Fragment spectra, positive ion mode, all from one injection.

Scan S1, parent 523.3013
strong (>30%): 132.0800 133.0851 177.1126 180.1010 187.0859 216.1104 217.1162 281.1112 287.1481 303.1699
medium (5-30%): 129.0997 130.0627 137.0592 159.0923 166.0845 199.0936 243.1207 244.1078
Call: No confident formula. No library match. RT 4.6 min.

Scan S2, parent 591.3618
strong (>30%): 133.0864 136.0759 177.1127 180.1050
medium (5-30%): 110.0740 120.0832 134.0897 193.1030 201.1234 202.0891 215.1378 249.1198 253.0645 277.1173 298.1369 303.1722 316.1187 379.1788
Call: Best ion formula, uncertain: C26H55O14+. A better scan would help confirm this. Much of the strong signal is not assigned to this ion. RT 4.1 min.

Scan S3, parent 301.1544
strong (>30%): 124.0739 [C7H10NO+] 180.1011 [C10H14NO2+]
medium (5-30%): 121.0875 [C5H13O3+] 134.0963 [C9H12N+] 137.0529 138.0874 147.0839 147.1171 [C11H15+] 148.0737 [C9H10NO+] 149.0810 179.0975 179.1427 181.1029 239.1039 [C16H15O2+] 242.1542 [C16H20NO+] 255.1084 258.1056 258.1332
Call: C17H21N2O3+; most likely C17H20N2O3 as [M+H]+. No structure assigned. A better scan would help confirm this. RT 4.8 min.

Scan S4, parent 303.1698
strong (>30%): 124.0750 [C7H10NO+] 180.1011 [C10H14NO2+]
medium (5-30%): 110.0946 [C7H12N+] 120.0797 [C8H10N+] 121.0882 134.0963 [C9H12N+] 138.0917 [C8H12NO+] 162.0905 [C10H12NO+] 181.1046
weak (<5%): 94.0665 125.0788 136.1104 [C9H14N+] 139.0947 160.0787
Call: Best ion formula, uncertain: C17H23N2O3+. A better scan would help confirm this. RT 4.3 min.

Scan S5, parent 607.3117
strong (>30%): 343.1649
medium (5-30%): 133.0860 180.1005 [C10H14NO2+] 261.1289 [C19H17O+] 303.1719 305.1584 344.1680 464.2186 465.2249 [C28H33O6+] 466.2277 [C26H32N3O5+] 483.2318 607.3093 [precursor]
weak (<5%): 111.0438 [C6H7O2+] 217.1043 345.1668 349.1837 393.2070 [C25H29O4+] 586.3038
Call: Best ion formula, uncertain: C33H43N4O7+. A better scan would help confirm this. RT 4.7 min.

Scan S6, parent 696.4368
strong (>30%): 133.0869 [C6H13O3+] 177.1101 [C8H17O4+]
medium (5-30%): 120.0828 150.0512 175.0964 [C8H15O4+] 180.0998 [C10H14NO2+] 217.1172 221.1371 [C10H21O5+] 229.1537 303.1698 304.1716 327.2073 [C25H27+] 334.1425 [C21H20NO3+] 397.1904 414.1766 417.1364 679.4117 [C30H63O16+] 696.4361 [precursor]
Call: Best ion formula, uncertain: C30H66NO16+. RT 4.3 min.

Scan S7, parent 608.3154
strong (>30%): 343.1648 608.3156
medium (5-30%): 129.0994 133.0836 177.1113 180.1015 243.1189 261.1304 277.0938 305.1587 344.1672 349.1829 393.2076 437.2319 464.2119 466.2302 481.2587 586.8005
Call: Best ion formula, uncertain: C33H43N4O7+. What was isolated is the M+1 isotope of that ion. RT 4.8 min.

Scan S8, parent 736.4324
strong (>30%): 133.0853 [C6H13O3+] 177.1126 [C8H17O4+] 719.4082 [C32H63O17+]
medium (5-30%): 99.0435 [C5H7O2+] 111.0427 [C6H7O2+] 136.0735 155.0692 [C8H11O3+] 173.0809 [C8H13O4+] 175.0961 [C8H15O4+] 180.1022 [C10H14NO2+] 199.0960 [C10H15O4+] 221.1359 [C10H21O5+] 243.1219 [C12H19O5+] 287.1478 [C14H23O6+] 303.1721 [C22H23O+] 305.1617 734.3582 736.4362 [precursor]
Call: C32H66NO17+; most likely C32H62O17 as [M+NH4]+. No structure assigned. RT 4.3 min.

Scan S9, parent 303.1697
strong (>30%): 180.1009 [C10H14NO2+]
medium (5-30%): 106.0650 [C7H8N+] 120.0806 [C8H10N+] 121.0877 124.0757 [C7H10NO+] 134.0954 [C9H12N+] 138.0909 [C8H12NO+] 162.0898 [C10H12NO+] 181.1039
weak (<5%): 96.0806 [C6H10N+] 110.0947 [C7H12N+] 125.0773 136.1101 [C9H14N+] 150.0863 186.0588 208.0958 268.1020 283.1251
Call: Best ion formula, uncertain: C17H23N2O3+. A better scan would help confirm this. RT 4.2 min.

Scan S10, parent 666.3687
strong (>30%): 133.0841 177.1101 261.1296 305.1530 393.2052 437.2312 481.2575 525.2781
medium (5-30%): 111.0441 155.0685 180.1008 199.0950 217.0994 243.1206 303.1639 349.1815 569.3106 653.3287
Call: Ranked ion formulas (unconfirmed): C38H52NO9+ (96% of fragment height). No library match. RT 4.9 min.

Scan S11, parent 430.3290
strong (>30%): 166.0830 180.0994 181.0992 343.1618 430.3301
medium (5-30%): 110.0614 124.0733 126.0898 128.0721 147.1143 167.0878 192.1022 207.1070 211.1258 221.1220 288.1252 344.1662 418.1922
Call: Best ion formula, uncertain: C27H44NO3+. A better scan would help confirm this. Much of the strong signal is not assigned to this ion. RT 5.5 min.

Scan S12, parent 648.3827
strong (>30%): 133.0855 [C6H13O3+] 155.0709 [C8H11O3+] 177.1115 [C8H17O4+] 631.3564 [C28H55O15+]
medium (5-30%): 99.0434 [C5H7O2+] 111.0427 [C6H7O2+] 129.0551 [C6H9O3+] 131.0695 [C6H11O3+] 156.0776 173.0804 [C8H13O4+] 187.1058 219.1192 221.1357 [C10H21O5+] 239.1521 287.1482 [C14H23O6+] 305.1602 [C14H25O7+] 632.3629 648.3838 [precursor]
Call: C28H58NO15+; most likely C28H54O15 as [M+NH4]+. No structure assigned. RT 4.0 min.

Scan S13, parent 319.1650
strong (>30%): 180.1008 [C10H14NO2+] 246.1353 247.1411 257.1646 [C16H21N2O+]
medium (5-30%): 136.0764 [C8H10NO+] 138.0909 [C8H12NO+] 162.0928 [C10H12NO+] 164.0694 [C9H10NO2+] 213.1042 [C13H13N2O+] 227.1188 [C14H15N2O+] 231.1149 [C13H15N2O2+] 240.1306 241.1325 [C15H17N2O+] 256.1323 [C16H18NO2+] 283.1450 [C17H19N2O2+] 301.1548 [C17H21N2O3+] 302.1591 319.1680 [precursor]
Call: Best ion formula, uncertain: C17H23N2O4+. RT 4.1 min.

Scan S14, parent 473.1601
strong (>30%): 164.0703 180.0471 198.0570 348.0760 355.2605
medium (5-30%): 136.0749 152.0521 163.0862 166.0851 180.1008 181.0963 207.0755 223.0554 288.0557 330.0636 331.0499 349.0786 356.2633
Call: Best ion formula, uncertain: C26H26NaO7+. This ion alone may not settle the call. Much of the strong signal is not assigned to this ion. RT 4.7 min.

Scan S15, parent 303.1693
strong (>30%): 180.1004 [C10H14NO2+]
medium (5-30%): 107.0762 120.0811 [C8H10N+] 121.0878 124.0765 [C7H10NO+] 125.0826 134.0948 [C9H12N+] 136.1115 [C9H14N+] 138.0894 [C8H12NO+] 145.0992 [C11H13+] 157.0451 162.0876 165.0536 [C9H9O3+] 181.1040 213.1430 243.1100 [C14H15N2O2+] 244.1174 257.1289 [C15H17N2O2+]
Call: C17H23N2O3+; most likely C17H22N2O3 as [M+H]+. No structure assigned. A better scan would help confirm this. RT 4.4 min.

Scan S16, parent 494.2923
strong (>30%): 396.3253 [C27H42NO+] 414.3356 [C27H44NO2+] 415.3389
medium (5-30%): 397.3282 416.3412 494.2917 [precursor]
weak (<5%): 343.1644 398.3298
Call: C27H44NO5S+; most likely C27H43NO5S as [M+H]+. No structure assigned. A better scan would help confirm this. RT 5.5 min.

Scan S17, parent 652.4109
strong (>30%): 133.0850 [C6H13O3+] 177.1110 [C8H17O4+]
medium (5-30%): 120.0785 134.0888 136.0760 155.0796 175.0957 [C8H15O4+] 180.1032 [C10H14NO2+] 215.1400 217.1405 [C11H21O4+] 221.1366 [C10H21O5+] 265.1635 [C12H25O6+] 303.1707 [C22H23O+] 309.1884 [C14H29O7+] 353.2155 [C16H33O8+] 635.3837 [C28H59O15+] 636.3906 652.4069 [precursor]
Call: Tentatively HO-PEG14-OH, OCCOCCOCCOCCOCCOCCOCCOCCOCCOCCOCCOCCOCCOCCO (C28H58O15, [M+NH4]+). Class: Organooxygen compounds. RT 4.2 min.
Ranked candidates for C28H58O15 [M+NH4]+: HO-PEG14-OH, OCCOCCOCCOCCOCCOCCOCCOCCOCCOCCOCCOCCOCCOCCO, p=0.50 | other, p=0.50

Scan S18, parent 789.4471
strong (>30%): 789.4468 [precursor]
weak (<5%): 126.0546 [C6H8NO2+] 136.0719 [C3H10N3O3+] 137.0820 173.1265 177.1066 180.1021 [C10H14NO2+] 215.1385 [C10H19N2O3+] 216.0960 242.0740 279.1338 300.1680 303.1740 369.1909 395.1904 785.4150 786.4185 787.4193
Call: Best ion formula, uncertain: C38H61N8O10+. A better scan would help confirm this. RT 4.5 min.

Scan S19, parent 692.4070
strong (>30%): 133.0851 [C6H13O3+] 155.0691 [C8H11O3+] 177.1119 [C8H17O4+] 675.3807 [C30H59O16+]
medium (5-30%): 99.0435 [C5H7O2+] 111.0438 [C6H7O2+] 125.0596 [C7H9O2+] 131.0701 [C6H11O3+] 173.0782 175.0980 [C8H15O4+] 199.0946 [C10H15O4+] 217.1073 [C10H17O5+] 221.1379 [C10H21O5+] 261.1295 [C19H17O+] 287.1486 [C14H23O6+] 305.1580 [C14H25O7+] 349.1859 [C16H29O8+] 692.4030 [precursor]
Call: Best ion formula, uncertain: C30H62NO16+. RT 4.1 min.

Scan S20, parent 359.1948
strong (>30%): 146.0959 [C10H12N+] 234.1115 [C13H16NO3+]
medium (5-30%): 131.0693 [C6H11O3+] 134.0919 152.0685 [C8H10NO2+] 160.1096 166.0842 [C9H12NO2+] 174.0911 [C11H12NO+] 180.1023 [C10H14NO2+] 188.0679 192.1016 [C11H14NO2+] 193.1029 [C15H13+] 206.1175 [C12H16NO2+] 229.1242 [C15H17O2+] 235.1160 236.1278 [C13H18NO3+] 239.1057 [C16H15O2+] 343.1602
Call: Best ion formula, uncertain: C20H27N2O4+. A better scan would help confirm this. RT 5.5 min.

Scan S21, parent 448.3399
strong (>30%): 430.3295 [C27H44NO3+] 431.3329
medium (5-30%): 128.0698 [C6H10NO2+] 161.1308 [C12H17+] 166.0853 [C9H12NO2+] 180.1004 [C10H14NO2+] 255.2069 273.2196 [C19H29O+] 432.3332
weak (<5%): 124.0733 140.1047 214.1445 301.1547 323.1315 324.1400 343.1641 446.2231 448.3365 [precursor]
Call: Ion formula C27H46NO4+; adduct and structure open. Class: Steroids and steroid derivatives. A better scan would help confirm this. RT 5.3 min.

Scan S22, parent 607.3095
strong (>30%): 180.1010 [C10H14NO2+] 301.1523 464.2153 [C26H30N3O5+]
medium (5-30%): 124.0734 166.0858 [C9H12NO2+] 181.1042 299.1401 302.1591 [C14H24NO6+] 303.1693 315.1298 343.1623 358.1748 [C19H24N3O4+] 359.1787 462.1988 [C26H28N3O5+] 463.2142 465.2250 [C28H33O6+] 466.2291 [C26H32N3O5+] 482.2243 [C26H32N3O6+]
Call: C33H43N4O7+; most likely C33H42N4O7 as [M+H]+. No structure assigned. A better scan would help confirm this. RT 5.5 min.

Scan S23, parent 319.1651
strong (>30%): 148.0753 [C9H10NO+] 166.0855 [C9H12NO2+] 194.0809 [C10H12NO3+]
medium (5-30%): 106.0645 [C7H8N+] 124.0753 [C7H10NO+] 134.0595 [C8H8NO+] 135.0660 [C5H11O4+] 149.0795 167.0891 176.0701 [C10H10NO2+] 195.0826 259.1446 [C15H19N2O2+]
weak (<5%): 132.0804 [C9H10N+] 136.0754 138.0896 177.0748 258.1124 [C15H16NO3+] 273.1593 [C16H21N2O2+]
Call: C17H23N2O4+; most likely C17H22N2O4 as [M+H]+. No structure assigned. RT 4.8 min.

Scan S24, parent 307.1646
strong (>30%): 136.0753 [C8H10NO+] 138.0906 [C8H12NO+] 164.0697 [C9H10NO2+]
medium (5-30%): 124.0738 [C7H10NO+] 137.0784 152.0698 [C8H10NO2+] 165.0722
weak (<5%): 91.0555 122.0593 123.0438 [C7H7O2+] 123.0662 126.0894 [C7H12NO+] 136.1106 139.0947 166.0914 174.0884 180.1004 182.0800
Call: Best ion formula, uncertain: C16H23N2O4+. A better scan would help confirm this. RT 4.2 min.

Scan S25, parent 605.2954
strong (>30%): 120.0812 [C8H10N+] 133.0851 136.0738 166.0858 [C9H12NO2+] 180.1016 [C10H14NO2+] 462.2005 464.2159 465.2221
medium (5-30%): 124.0736 143.1179 [C7H15N2O+] 213.0864 [C9H13N2O4+] 297.1239 300.1544 [C13H22N3O5+] 301.1537 326.1844 [C19H24N3O2+] 343.1683 463.2061 480.2065
Call: Best ion formula, uncertain: C33H41N4O7+. A better scan would help confirm this. RT 5.4 min.

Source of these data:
The study covers: Homo sapiens, Rattus norvegicus
Acquired on: maXis
Preparation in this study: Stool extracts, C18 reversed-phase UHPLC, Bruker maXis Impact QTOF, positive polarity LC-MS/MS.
Material: stool
Method: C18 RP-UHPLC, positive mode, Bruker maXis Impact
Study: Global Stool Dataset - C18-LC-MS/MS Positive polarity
Keywords: Stool
